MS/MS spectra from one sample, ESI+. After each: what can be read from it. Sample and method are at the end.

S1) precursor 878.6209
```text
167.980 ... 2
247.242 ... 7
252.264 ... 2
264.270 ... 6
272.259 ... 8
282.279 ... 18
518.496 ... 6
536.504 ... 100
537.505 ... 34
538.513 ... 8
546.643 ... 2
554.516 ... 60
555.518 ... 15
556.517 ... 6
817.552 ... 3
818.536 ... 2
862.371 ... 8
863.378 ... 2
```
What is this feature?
A weak lead: Hex2Cer 34:1;O3, C46H87NO14, [M+H]+. Confidence 0.74. Elutes at 584 s.
Annotated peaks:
  247.242 = C18H31+
  272.259 = C16H34NO2+
  282.279 = C18H36NO+
  518.496 = C34H64NO2+
  536.504 = C34H66NO3+
  554.516 = C34H68NO4+

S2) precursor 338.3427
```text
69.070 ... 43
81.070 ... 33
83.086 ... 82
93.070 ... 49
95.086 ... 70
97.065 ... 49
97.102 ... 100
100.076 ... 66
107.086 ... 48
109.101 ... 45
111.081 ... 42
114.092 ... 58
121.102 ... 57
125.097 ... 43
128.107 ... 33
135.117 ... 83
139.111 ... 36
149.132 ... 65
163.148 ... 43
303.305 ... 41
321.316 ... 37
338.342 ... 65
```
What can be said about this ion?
Ion C22H44NO+, likely [M+H]+ of C22H43NO; structure open. Class: Fatty Acyls. Confidence 0.97. Elutes at 586 s.
Annotated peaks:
  69.070 = C5H9+
  81.070 = C6H9+
  83.086 = C6H11+
  93.070 = C7H9+
  95.086 = C7H11+
  97.065 = C6H9O+
  97.102 = C7H13+
  100.076 = C5H10NO+
  107.086 = C8H11+
  109.101 = C8H13+
  111.081 = C7H11O+
  114.092 = C6H12NO+
  121.102 = C9H13+
  125.097 = C8H13O+
  128.107 = C7H14NO+
  135.117 = C10H15+
  139.111 = C9H15O+
  149.132 = C11H17+
  163.148 = C12H19+
  303.305 = C22H39+
  321.316 = C22H41O+
  338.342 = C22H44NO+ precursor

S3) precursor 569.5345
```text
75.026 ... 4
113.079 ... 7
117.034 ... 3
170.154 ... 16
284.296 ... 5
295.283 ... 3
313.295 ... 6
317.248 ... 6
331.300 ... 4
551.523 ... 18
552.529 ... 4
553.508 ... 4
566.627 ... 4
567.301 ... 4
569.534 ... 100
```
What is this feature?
Mass differences fit H2O to 551.523. By mass alone: 170.154 C10H20NO+. No confident formula. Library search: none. Elutes at 538 s.

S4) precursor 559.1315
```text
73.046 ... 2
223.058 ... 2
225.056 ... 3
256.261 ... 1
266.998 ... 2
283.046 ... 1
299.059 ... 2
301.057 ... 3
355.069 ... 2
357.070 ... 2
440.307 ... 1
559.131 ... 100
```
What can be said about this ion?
Likely siloxane background ion. A better scan would help confirm this. Confidence 0.93. Elutes at 542 s.

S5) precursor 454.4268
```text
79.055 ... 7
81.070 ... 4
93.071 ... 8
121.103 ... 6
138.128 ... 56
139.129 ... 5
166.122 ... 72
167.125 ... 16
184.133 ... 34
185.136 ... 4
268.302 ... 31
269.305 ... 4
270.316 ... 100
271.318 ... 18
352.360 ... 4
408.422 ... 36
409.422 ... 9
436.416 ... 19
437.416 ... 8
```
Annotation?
Mass differences fit H2O to 436.416, CH2O2 to 408.422. By mass alone: 138.128 C9H16N+. No confident formula. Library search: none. Elutes at 586 s.

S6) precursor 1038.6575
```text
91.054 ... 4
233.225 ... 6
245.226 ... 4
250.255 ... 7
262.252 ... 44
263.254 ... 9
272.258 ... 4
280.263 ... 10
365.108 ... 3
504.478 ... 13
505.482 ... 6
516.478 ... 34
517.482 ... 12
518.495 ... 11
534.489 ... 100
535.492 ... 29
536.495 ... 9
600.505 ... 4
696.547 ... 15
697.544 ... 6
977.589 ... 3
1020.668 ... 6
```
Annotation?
Ion C52H96NO19+, likely [M+H]+ of C52H95NO19; structure open. Elutes at 559 s.

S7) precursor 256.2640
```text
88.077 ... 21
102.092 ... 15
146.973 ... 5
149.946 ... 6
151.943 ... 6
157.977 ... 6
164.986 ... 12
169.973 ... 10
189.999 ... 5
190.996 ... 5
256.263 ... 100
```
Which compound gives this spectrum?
Ion C16H34NO+, likely [M+H]+ of C16H33NO; structure open. Elutes at 505 s.

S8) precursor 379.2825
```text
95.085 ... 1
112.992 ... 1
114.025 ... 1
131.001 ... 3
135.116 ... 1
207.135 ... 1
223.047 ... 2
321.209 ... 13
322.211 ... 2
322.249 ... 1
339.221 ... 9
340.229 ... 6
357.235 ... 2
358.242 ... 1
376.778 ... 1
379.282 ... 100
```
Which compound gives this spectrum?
The ion is C21H40NaO4+. Another ion of the same compound would help confirm this. Elutes at 521 s.

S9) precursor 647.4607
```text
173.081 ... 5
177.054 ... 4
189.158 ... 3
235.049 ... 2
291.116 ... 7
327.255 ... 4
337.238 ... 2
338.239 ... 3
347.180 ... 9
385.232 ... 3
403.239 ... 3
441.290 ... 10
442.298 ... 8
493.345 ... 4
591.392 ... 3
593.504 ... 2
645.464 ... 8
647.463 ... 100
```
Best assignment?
Ion C42H64O3P+, likely [M+H]+ of C42H63O3P; structure open. Elutes at 620 s.

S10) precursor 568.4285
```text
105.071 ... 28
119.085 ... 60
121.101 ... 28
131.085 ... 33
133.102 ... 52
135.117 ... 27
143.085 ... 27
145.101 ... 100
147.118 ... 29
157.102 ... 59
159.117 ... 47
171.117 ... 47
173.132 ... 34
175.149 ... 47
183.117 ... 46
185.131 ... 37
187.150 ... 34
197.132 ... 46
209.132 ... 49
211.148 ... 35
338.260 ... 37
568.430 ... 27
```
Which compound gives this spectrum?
By mass alone: 171.117 C13H15+, 159.117 C12H15+, 157.102 C12H13+, 147.118 C11H15+, 145.101 C11H13+, 143.085 C11H11+, 135.117 C10H15+, 133.102 C10H13+, 131.085 C10H11+, 121.101 C9H13+, 119.085 C9H11+, 105.071 C8H9+. No confident formula. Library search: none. Elutes at 584 s.

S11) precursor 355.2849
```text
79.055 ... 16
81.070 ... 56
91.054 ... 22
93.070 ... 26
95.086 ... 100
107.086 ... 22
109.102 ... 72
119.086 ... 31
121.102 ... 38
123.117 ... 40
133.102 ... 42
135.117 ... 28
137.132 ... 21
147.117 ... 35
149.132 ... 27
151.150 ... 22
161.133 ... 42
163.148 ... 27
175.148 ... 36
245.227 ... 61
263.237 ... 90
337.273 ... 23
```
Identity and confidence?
Ion C21H39O4+, likely [M+H]+ of C21H38O4; structure open. Confidence 0.96. Elutes at 494 s.
Annotated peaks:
  79.055 = C6H7+
  81.070 = C6H9+
  91.054 = C7H7+
  93.070 = C7H9+
  95.086 = C7H11+
  107.086 = C8H11+
  109.102 = C8H13+
  119.086 = C9H11+
  121.102 = C9H13+
  123.117 = C9H15+
  133.102 = C10H13+
  135.117 = C10H15+
  137.132 = C10H17+
  147.117 = C11H15+
  149.132 = C11H17+
  161.133 = C12H17+
  163.148 = C12H19+
  175.148 = C13H19+
  245.227 = C18H29+
  263.237 = C18H31O+

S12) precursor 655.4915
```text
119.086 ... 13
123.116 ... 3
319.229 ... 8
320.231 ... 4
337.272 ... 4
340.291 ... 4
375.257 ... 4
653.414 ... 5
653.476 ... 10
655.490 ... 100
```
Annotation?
Best ion formula, uncertain: C39H68NaO6+. A better scan would help confirm this. Elutes at 628 s.

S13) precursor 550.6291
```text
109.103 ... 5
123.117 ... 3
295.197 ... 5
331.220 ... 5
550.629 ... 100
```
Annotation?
Best ion formula, uncertain: C38H80N+. Elutes at 538 s.

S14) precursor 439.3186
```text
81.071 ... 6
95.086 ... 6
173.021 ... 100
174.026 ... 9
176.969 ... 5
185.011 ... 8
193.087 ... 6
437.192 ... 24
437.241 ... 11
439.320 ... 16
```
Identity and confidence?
By mass alone: 95.086 C7H11+. Formula candidates: C22H48O6P+ (44% of fragment height). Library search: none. Elutes at 630 s.

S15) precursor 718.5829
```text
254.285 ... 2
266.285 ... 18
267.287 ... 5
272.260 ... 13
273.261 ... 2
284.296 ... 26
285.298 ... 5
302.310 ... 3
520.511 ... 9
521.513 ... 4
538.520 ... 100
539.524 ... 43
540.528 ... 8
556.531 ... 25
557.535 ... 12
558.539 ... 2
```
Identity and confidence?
Probably HexCer 34:0;O3, C40H79NO9, as [M+H]+. Confidence 0.77. Elutes at 627 s.
Annotated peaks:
  266.285 = C18H36N+
  272.260 = C16H34NO2+
  284.296 = C18H38NO+
  520.511 = C34H66NO2+
  538.520 = C34H68NO3+
  556.531 = C34H70NO4+

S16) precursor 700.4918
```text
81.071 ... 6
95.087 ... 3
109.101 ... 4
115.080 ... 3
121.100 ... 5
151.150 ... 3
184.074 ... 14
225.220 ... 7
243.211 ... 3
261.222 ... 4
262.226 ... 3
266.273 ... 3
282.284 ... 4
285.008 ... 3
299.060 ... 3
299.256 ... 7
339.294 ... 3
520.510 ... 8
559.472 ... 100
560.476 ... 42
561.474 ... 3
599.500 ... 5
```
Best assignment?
The ion is C38H71NO8P+. Class: Glycerophospholipids. A better scan would help confirm this. Confidence 0.98. Elutes at 613 s.
Annotated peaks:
  81.071 = C6H9+
  109.101 = C8H13+
  121.100 = C9H13+
  184.074 = C5H15NO4P+
  261.222 = C18H29O+
  520.510 = C34H66NO2+
  559.472 = C36H63O4+

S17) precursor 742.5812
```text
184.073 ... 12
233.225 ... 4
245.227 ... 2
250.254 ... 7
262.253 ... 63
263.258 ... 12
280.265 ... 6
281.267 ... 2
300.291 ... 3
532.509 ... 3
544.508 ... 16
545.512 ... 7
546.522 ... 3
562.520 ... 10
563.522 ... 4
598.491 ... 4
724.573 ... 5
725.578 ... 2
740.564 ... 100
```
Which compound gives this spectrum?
The ion is C42H80NO9+. Elutes at 627 s.

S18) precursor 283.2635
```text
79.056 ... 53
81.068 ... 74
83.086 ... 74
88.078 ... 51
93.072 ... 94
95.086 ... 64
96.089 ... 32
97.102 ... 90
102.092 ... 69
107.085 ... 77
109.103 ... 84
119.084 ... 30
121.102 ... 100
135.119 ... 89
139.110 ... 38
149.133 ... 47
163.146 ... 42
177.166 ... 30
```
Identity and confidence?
The ion is C18H35O2+. A better scan would help confirm this. Some main peaks are unassigned, so the spectrum may be mixed. Elutes at 546 s.

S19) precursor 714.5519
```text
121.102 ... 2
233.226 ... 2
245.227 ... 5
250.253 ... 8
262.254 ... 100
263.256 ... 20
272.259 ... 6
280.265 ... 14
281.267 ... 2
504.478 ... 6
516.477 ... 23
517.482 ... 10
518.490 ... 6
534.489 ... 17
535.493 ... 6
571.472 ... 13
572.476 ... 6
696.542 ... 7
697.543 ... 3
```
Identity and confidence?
A weak lead: HexCer 34:2;O3, C40H75NO9, [M+H]+. Confidence 0.53. Elutes at 598 s.
Annotated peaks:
  245.227 = C18H29+
  250.253 = C17H32N+
  262.254 = C18H32N+
  272.259 = C16H34NO2+
  280.265 = C18H34NO+
  504.478 = C33H62NO2+
  516.477 = C34H62NO2+
  534.489 = C34H64NO3+
  571.472 = C37H63O4+
  696.542 = C40H74NO8+

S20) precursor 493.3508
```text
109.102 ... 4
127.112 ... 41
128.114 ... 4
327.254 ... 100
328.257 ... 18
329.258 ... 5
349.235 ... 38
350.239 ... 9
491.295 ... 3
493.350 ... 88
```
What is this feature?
Best ion formula, uncertain: C27H50NaO6+. Elutes at 621 s.
Annotated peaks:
  109.102 = C8H13+
  127.112 = C8H15O+
  327.254 = C19H35O4+
  349.235 = C19H34NaO4+
  493.350 = C27H50NaO6+ precursor

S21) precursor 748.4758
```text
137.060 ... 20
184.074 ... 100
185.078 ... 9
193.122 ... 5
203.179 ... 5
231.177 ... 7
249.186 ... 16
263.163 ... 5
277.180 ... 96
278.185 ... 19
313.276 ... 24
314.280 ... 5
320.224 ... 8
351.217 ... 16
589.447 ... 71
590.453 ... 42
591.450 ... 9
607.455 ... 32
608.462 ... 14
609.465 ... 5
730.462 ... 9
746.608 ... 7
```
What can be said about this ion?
Best ion formula, uncertain: C38H71NO11P+. Confidence 0.59. Elutes at 503 s.
Annotated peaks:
  137.060 = C8H9O2+
  184.074 = C5H15NO4P+
  193.122 = C12H17O2+
  249.186 = C16H25O2+
  277.180 = C17H25O3+
  313.276 = C22H35N+•
  351.217 = C20H31O5+
  589.447 = C36H61O6+

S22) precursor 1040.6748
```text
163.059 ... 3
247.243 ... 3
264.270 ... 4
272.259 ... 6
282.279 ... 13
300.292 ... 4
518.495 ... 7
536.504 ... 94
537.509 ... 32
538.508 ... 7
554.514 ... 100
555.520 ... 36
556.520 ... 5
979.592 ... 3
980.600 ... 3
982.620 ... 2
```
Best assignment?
Best ion formula, uncertain: C52H98NO19+. Some main peaks are unassigned, so the spectrum may be mixed. Elutes at 568 s.

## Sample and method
Source given for the study: food metagenome
Instrument: maXis
Preparation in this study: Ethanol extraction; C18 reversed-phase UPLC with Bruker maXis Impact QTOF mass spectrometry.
Sample metadata: method: C18 RP-UPLC, Bruker maXis Impact QTOF; extract: ethanol; material: food
Study: ONR - Human Diet - QTOF
Repository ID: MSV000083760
